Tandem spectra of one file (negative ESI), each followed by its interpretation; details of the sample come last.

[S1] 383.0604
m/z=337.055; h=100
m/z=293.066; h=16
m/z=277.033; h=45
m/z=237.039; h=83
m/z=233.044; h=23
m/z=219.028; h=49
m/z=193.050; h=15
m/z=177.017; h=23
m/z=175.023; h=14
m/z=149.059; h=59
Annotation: Tentative composition C14H14F3O9-. Another ion of the same compound would help confirm this. Retention time: 1.8 min. Collision energy 30.

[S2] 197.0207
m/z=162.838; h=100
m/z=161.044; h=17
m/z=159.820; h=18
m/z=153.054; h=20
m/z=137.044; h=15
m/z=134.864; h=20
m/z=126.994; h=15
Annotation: Reads as inorganic or metal-containing ion. Retention time: 1.8 min. Collision energy 30.

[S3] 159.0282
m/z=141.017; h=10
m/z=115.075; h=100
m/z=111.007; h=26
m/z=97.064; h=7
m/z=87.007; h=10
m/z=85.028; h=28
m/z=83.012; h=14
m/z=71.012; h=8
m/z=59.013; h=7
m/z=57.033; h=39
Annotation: Tentative composition C6H7O5-. Retention time: 2.1 min. Collision energy 30.
Assigned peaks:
- m/z 141.017 C6H5O4-
- m/z 111.007 C5H3O3-
- m/z 87.007 C3H3O3-
- m/z 85.028 C4H5O2-
- m/z 83.012 C4H3O2-
- m/z 71.012 C3H3O2-
- m/z 59.013 C2H3O2-
- m/z 57.033 C3H5O-

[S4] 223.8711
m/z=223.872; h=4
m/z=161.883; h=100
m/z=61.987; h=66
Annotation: Reads as inorganic or metal-containing ion. Retention time: 2.3 min. Collision energy 30.

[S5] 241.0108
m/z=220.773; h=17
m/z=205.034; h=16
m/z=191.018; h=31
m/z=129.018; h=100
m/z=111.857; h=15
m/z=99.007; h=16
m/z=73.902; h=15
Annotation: Likely formula C7H10O7 ([M+Cl]-, ion C7H10ClO7-). Another ion of the same compound would help confirm this. Retention time: 1.6 min. Collision energy 30.
Assigned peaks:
- m/z 205.034 C7H9O7-
- m/z 191.018 C6H7O7-
- m/z 129.018 C5H5O4-
- m/z 99.007 C4H3O3-

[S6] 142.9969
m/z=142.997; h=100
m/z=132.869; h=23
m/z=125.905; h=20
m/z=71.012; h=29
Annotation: Ion formula C5H3O5-; adduct and structure open. May be an in-source fragment. Retention time: 1.8 min. Collision energy 30.

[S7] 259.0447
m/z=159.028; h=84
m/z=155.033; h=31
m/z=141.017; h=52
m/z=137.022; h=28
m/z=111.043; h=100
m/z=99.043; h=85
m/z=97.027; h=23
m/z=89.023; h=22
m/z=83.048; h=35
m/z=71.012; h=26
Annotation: Tentative composition C10H11O8-. Retention time: 1.5 min. Collision energy 30.
Assigned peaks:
- m/z 159.028 C6H7O5-
- m/z 155.033 C7H7O4-
- m/z 141.017 C6H5O4-
- m/z 137.022 C7H5O3-
- m/z 111.043 C6H7O2-
- m/z 99.043 C5H7O2-
- m/z 97.027 C5H5O2-
- m/z 89.023 C3H5O3-
- m/z 83.048 C5H7O-
- m/z 71.012 C3H3O2-

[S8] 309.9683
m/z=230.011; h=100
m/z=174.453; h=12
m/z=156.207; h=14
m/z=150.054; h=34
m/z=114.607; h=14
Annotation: Likely formula C8H9NO8S2 ([M-H]-, ion C8H8NO8S2-). Retention time: 1.7 min. Collision energy 30.
Assigned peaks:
- m/z 230.011 C8H8NO5S-
- m/z 150.054 C8H8NO2-

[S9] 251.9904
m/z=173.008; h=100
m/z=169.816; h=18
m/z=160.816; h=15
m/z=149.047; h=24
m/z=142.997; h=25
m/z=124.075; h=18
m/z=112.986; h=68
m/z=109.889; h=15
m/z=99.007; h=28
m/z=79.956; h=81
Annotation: Tentative composition C8H7NNaO5S-. Another ion of the same compound would help confirm this. Retention time: 1.8 min. Collision energy 30.
Assigned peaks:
- m/z 142.997 C5H3O5-
- m/z 99.007 C4H3O3-

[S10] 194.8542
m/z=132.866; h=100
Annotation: Reads as inorganic or metal-containing ion. A better scan would help confirm this. Retention time: 2.3 min. Collision energy 30.

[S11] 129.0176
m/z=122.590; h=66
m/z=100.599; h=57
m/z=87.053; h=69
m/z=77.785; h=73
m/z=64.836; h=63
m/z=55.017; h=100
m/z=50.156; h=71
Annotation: Ion formula C5H5O4-; adduct and structure open. May be an in-source fragment. Much of the strong signal is not assigned to this ion. Retention time: 2.3 min. Collision energy 30.

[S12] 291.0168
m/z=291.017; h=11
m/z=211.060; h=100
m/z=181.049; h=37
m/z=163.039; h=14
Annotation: Tentative composition C10H11O8S-. Another ion of the same compound would help confirm this. Retention time: 1.8 min. Collision energy 30.
Assigned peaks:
- m/z 291.017 C10H11O8S- precursor
- m/z 211.060 C10H11O5-
- m/z 181.049 C9H9O4-
- m/z 163.039 C9H7O3-

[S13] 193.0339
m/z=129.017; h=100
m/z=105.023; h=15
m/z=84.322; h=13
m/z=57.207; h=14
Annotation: Ion formula C6H9O7-; adduct and structure open. A better scan would help confirm this. Retention time: 2.3 min. Collision energy 30.
Assigned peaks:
- m/z 129.017 C5H5O4-

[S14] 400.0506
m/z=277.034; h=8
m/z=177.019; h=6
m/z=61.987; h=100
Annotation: Tentative composition C15H14NO12-. Retention time: 2.2 min. Collision energy 30.
Assigned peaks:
- m/z 277.034 C13H9O7-
- m/z 177.019 C9H5O4-

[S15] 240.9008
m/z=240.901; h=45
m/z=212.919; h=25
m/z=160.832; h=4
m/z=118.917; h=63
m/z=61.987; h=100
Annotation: Reads as inorganic or metal-containing ion. Retention time: 2.2 min. Collision energy 30.

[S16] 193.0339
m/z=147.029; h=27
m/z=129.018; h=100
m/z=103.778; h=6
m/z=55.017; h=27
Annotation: Ion formula C6H9O7-; adduct and structure open. Retention time: 2.2 min. Collision energy 30.
Assigned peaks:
- m/z 147.029 C5H7O5-
- m/z 129.018 C5H5O4-
- m/z 55.017 C3H3O-

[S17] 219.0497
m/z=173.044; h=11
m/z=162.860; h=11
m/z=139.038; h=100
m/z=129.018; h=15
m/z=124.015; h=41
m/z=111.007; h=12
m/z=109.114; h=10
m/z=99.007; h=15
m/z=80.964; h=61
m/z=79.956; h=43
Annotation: Ion formula C8H11O7-; adduct and structure open. A better scan would help confirm this. The spectrum may be mixed. Retention time: 2.0 min. Collision energy 30.
Assigned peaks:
- m/z 173.044 C7H9O5-
- m/z 139.038 C7H7O3-
- m/z 129.018 C5H5O4-
- m/z 111.007 C5H3O3-
- m/z 99.007 C4H3O3-

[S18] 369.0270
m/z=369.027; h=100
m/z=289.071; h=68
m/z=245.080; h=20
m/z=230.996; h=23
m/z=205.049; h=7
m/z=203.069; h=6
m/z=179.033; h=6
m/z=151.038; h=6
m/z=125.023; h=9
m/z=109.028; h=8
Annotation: [M-H]- of C15H14O9S; a weak lead is Catechin 3'-sulfate, O=S(=O)(O)Oc1cc(C2Oc3cc(O)cc(O)c3CC2O)ccc1O or something close to it. Retention time: 2.1 min. Collision energy 30.
Assigned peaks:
- m/z 369.027 C15H13O9S- precursor
- m/z 289.071 C15H13O6-
- m/z 245.080 C14H13O4-
- m/z 230.996 C8H7O6S-
- m/z 205.049 C11H9O4-
- m/z 203.069 C12H11O3-
- m/z 179.033 C9H7O4-
- m/z 151.038 C8H7O3-
- m/z 125.023 C6H5O3-
- m/z 109.028 C6H5O2-

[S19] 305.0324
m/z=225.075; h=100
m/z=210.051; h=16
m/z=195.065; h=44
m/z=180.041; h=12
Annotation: Neutral losses: SO3 to 225.075. Ranked ion formulas (unconfirmed): C11H13O8S- (score 0.85, explains 82%). If right, neutral C11H14O8S, [M-H]-. Assuming C11H13O8S-: fragment formulas: 225.075 C11H13O5-, 195.065 C10H11O4-. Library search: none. Retention time: 1.8 min. Collision energy 30.

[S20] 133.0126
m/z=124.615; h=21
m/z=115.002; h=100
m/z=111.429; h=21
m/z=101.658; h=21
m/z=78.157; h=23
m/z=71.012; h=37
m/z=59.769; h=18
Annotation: Ion formula C4H5O5-; adduct and structure open. The spectrum may be mixed. Retention time: 1.6 min. Collision energy 30.
Assigned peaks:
- m/z 115.002 C4H3O4-
- m/z 71.012 C3H3O2-

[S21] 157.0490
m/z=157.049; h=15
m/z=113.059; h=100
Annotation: Tentative composition C7H9O4-. Retention time: 1.6 min. Collision energy 30.
Assigned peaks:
- m/z 157.049 C7H9O4- precursor
- m/z 113.059 C6H9O2-

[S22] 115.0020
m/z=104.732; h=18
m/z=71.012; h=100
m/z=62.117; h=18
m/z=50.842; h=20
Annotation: Ion formula C4H3O4-; adduct and structure open. A better scan would help confirm this. Retention time: 1.7 min. Collision energy 30.
Assigned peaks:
- m/z 71.012 C3H3O2-

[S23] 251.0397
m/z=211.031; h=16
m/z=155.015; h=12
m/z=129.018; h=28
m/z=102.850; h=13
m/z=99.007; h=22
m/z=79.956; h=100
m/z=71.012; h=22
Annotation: Ion formula C8H11O9-; adduct and structure open. Another ion of the same compound would help confirm this. Much of the strong signal is not assigned to this ion. Retention time: 1.6 min. Collision energy 30.

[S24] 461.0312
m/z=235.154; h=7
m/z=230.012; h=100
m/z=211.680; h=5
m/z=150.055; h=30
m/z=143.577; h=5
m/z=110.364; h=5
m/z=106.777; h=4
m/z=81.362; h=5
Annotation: Ion formula C16H17N2O10S2-; adduct and structure open. Class: Organic sulfuric acids and derivatives. Another ion of the same compound would help confirm this. Retention time: 1.8 min. Collision energy 30.
Assigned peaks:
- m/z 150.055 C8H8NO2-

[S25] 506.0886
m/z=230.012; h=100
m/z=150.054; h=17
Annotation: Ranked ion formulas (unconfirmed): C26H20NO8S- (score 0.27, explains 100%). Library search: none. Retention time: 1.7 min. Collision energy 30.

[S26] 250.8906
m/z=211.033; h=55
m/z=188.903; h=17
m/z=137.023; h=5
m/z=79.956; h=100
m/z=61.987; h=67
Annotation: Reads as inorganic or metal-containing ion. The spectrum may be mixed. Retention time: 2.2 min. Collision energy 30.

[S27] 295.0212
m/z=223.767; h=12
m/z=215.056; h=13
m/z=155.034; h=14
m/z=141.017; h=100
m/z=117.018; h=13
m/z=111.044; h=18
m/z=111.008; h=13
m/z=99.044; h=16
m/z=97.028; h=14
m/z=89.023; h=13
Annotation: Tentative composition C10H12ClO8-. Another ion of the same compound would help confirm this. Retention time: 1.5 min. Collision energy 30.
Assigned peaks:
- m/z 215.056 C9H11O6-
- m/z 155.034 C7H7O4-
- m/z 141.017 C6H5O4-
- m/z 117.018 C4H5O4-
- m/z 111.044 C6H7O2-
- m/z 111.008 C5H3O3-
- m/z 99.044 C5H7O2-
- m/z 97.028 C5H5O2-
- m/z 89.023 C3H5O3-

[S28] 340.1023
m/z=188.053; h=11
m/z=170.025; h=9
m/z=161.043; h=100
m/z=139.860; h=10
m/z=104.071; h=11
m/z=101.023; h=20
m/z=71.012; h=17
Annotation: [M+HCOO]- of C14H17NO6; probably Prulaurasin, N#CC(OC1OC(CO)C(O)C(O)C1O)c1ccccc1 or a near isomer. Retention time: 2.1 min. Collision energy 30.
Assigned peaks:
- m/z 188.053 C7H10NO5-
- m/z 161.043 C6H9O5-
- m/z 104.071 C4H10NO2-
- m/z 101.023 C4H5O3-
- m/z 71.012 C3H3O2-
Structure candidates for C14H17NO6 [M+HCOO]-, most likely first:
- Prulaurasin, N#CC(OC1OC(CO)C(O)C(O)C1O)c1ccccc1 0.72
- OCC1OC(OC#CCc2cccnc2)C(O)C(O)C1O 0.05
- [C-]#[N+]C(OC1OC(CO)C(O)C(O)C1O)c1ccccc1 0.05
- none of these 0.18

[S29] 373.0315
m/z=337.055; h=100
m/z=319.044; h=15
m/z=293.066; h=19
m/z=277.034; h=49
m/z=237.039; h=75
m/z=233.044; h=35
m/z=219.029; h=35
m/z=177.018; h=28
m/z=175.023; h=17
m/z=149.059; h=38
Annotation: Likely formula C15H14O9 ([M+Cl]-, ion C15H14ClO9-). Retention time: 1.9 min. Collision energy 30.
Assigned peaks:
- m/z 337.055 C15H13O9-
- m/z 319.044 C15H11O8-
- m/z 293.066 C14H13O7-
- m/z 277.034 C13H9O7-
- m/z 237.039 C11H9O6-
- m/z 233.044 C12H9O5-
- m/z 219.029 C11H7O5-
- m/z 177.018 C9H5O4-
- m/z 175.023 C6H7O6-
- m/z 149.059 C9H9O2-
Structure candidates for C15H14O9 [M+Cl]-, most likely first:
- O=C1CC(c2ccc(O)c(O)c2)C2(O1)C(=O)OC1C(O)COC12O (in silico) 0.07
- O=C1CC(c2cc(O)cc(O)c2)C2(O1)C(=O)OC1C(O)COC12O 0.06
- O=C1CC(c2ccc(O)c(O)c2)C2(O1)C(=O)OC(C(O)CO)C2=O (in silico) 0.04
- none of these 0.83

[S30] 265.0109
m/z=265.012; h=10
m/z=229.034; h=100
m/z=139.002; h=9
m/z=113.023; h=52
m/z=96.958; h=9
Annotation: Neutral losses: HCl to 229.034. Formula: undetermined. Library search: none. Retention time: 1.8 min. Collision energy 30.

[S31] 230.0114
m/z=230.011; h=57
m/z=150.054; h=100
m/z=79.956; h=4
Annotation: Likely formula C8H9NO5S ([M-H]-, ion C8H8NO5S-). Retention time: 1.7 min. Collision energy 30.
Assigned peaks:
- m/z 230.011 C8H8NO5S- precursor
- m/z 150.054 C8H8NO2-
Structure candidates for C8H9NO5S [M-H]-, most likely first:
- Paracetamol sulfate, CC(=O)Nc1ccc(OS(=O)(=O)O)cc1 0.14
- Benzeneacetamide-4-O-sulphate, NC(=O)Cc1ccc(OS(=O)(=O)O)cc1 0.04
- (4-methoxycarbonylphenyl)sulfamic acid, COC(=O)c1ccc(NS(=O)(=O)O)cc1 0.04
- none of these 0.78

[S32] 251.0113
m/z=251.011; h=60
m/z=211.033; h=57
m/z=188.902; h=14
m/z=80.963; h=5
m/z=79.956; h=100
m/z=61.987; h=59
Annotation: Reads as inorganic or metal-containing ion. Retention time: 2.2 min. Collision energy 30.

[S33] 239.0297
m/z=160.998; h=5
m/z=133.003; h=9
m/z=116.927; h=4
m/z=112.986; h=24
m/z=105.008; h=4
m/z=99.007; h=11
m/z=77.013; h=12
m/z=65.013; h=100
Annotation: Likely formula C9H8N2O6 ([M-H]-, ion C9H7N2O6-). Retention time: 1.8 min. Collision energy 30.
Assigned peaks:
- m/z 112.986 C4HO4-
- m/z 99.007 C4H3O3-
- m/z 77.013 C4HN2-
- m/z 65.013 C3HN2-

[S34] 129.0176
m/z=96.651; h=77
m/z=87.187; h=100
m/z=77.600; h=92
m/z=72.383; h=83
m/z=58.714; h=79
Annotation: Tentative composition C5H5O4-. A better scan would help confirm this. Much of the strong signal is not assigned to this ion. Retention time: 1.5 min. Collision energy 30.

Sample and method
Organism or sample type: Homo sapiens
Acquired on: Thermo Q Exactive Plus Orbitrap
Sample: time: time point 7; material: jejunum lumen supernatant; method: HILIC, negative mode; factor: Time point 7
Project: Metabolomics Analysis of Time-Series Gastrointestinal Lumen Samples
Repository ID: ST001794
